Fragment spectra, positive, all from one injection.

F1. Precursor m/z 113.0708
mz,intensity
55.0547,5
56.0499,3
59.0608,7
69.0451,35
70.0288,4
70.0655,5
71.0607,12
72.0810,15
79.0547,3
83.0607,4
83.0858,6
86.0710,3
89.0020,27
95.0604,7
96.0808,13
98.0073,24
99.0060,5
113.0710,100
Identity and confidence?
C5H9N2O+; most likely C5H8N2O as [M+H]+. No structure assigned. tR 543 s.

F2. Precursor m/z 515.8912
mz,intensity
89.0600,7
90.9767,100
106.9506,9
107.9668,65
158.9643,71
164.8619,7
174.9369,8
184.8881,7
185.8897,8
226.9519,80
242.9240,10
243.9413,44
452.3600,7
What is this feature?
Likely inorganic or metal-containing ion. Estimated probability 0.80. tR 544 s.

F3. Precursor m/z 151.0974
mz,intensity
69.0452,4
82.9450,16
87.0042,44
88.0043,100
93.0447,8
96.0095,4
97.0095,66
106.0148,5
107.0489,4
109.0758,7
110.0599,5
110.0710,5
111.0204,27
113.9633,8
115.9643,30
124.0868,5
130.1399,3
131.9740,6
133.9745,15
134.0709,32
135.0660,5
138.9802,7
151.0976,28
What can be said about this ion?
Tentative composition C7H11N4+. This spectrum alone may not be enough to confirm it. Some main peaks are unassigned, so the spectrum may be mixed. tR 545 s.

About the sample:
Instrument: Q Exactive
Run details: run type: standard; method: C18 RP UHPLC positive, Q Exactive; material: standard mix
Study: Neurogerm Core buffer-stored samples.
